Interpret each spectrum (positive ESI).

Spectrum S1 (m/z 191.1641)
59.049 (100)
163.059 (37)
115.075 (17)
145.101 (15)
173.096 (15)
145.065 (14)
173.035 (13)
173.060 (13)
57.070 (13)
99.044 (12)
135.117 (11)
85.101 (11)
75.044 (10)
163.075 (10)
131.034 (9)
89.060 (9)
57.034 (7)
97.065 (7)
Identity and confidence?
Ion formula probably C10H23O3+. RT 8.6 min.

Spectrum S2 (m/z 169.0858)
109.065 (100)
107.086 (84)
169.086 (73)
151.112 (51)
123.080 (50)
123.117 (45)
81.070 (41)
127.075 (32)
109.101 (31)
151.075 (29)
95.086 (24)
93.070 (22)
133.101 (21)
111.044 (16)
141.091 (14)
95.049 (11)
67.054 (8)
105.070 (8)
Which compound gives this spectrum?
Losses from the precursor: H2O to 151.075, C2H2O to 127.075, CH2O2 to 123.080, C2H4O2 to 109.065. Low-mass fragments fit 151.075 C9H11O2+, 141.091 C8H13O2+, 127.075 C7H11O2+, 123.080 C8H11O+, 111.044 C6H7O2+, 109.101 C8H13+, 109.065 C7H9O+, 107.086 C8H11+, 105.070 C8H9+, 95.086 C7H11+, 95.049 C6H7O+, 93.070 C7H9+, 81.070 C6H9+, 67.054 C5H7+. Formula: undetermined. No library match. RT 8.6 min.

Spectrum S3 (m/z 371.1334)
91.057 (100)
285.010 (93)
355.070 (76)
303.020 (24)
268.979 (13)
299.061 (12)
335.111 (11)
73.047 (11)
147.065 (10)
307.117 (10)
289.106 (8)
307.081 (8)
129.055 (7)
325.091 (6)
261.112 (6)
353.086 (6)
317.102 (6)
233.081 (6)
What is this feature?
Reads as siloxane background ion. (p = 0.95). RT 8.6 min.

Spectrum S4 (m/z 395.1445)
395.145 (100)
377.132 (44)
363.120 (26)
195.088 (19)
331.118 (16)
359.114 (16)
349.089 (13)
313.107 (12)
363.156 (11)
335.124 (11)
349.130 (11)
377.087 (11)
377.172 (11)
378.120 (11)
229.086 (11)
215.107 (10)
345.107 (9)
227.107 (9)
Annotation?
Probably not a sample metabolite as such: calcium adduct ion, CaC12H27N4O8+. (p = 0.66). RT 8.6 min.

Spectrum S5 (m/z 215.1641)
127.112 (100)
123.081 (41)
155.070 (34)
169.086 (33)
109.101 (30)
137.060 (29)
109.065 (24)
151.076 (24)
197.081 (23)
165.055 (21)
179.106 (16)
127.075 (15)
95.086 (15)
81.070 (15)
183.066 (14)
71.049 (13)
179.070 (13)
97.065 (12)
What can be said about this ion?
Likely formula C12H22O3 ([M+H]+, ion C12H23O3+). RT 8.6 min.

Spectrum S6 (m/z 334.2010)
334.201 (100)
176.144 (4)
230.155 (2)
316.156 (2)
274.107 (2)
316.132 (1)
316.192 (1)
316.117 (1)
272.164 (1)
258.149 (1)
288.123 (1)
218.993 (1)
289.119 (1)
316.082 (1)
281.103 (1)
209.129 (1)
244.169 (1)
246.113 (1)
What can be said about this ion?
Ion formula probably C19H28NO4+. This scan alone may not settle the call. RT 8.6 min.

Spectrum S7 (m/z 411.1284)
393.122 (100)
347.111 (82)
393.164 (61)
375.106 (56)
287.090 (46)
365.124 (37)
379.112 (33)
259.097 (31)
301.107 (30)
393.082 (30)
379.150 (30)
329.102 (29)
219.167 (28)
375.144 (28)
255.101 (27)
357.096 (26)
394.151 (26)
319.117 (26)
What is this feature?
Ion formula C19H23O10+; adduct and structure open. This scan alone may not settle the call. RT 8.7 min.

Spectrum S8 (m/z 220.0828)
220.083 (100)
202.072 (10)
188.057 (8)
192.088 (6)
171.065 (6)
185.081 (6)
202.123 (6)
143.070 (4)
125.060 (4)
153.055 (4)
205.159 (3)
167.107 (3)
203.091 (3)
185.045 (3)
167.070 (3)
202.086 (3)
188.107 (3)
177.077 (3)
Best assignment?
Likely formula C9H9N5O2 ([M+H]+, ion C9H10N5O2+). RT 8.7 min.

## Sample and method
Listed for the study as a whole: Synechococcus, environmental samples
MS platform: Q Exactive HF
Preparation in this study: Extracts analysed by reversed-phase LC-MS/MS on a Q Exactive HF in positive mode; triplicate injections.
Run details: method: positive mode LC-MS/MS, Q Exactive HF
Study: DOM Interlab-LCMS 2021 - Lab24
Accession: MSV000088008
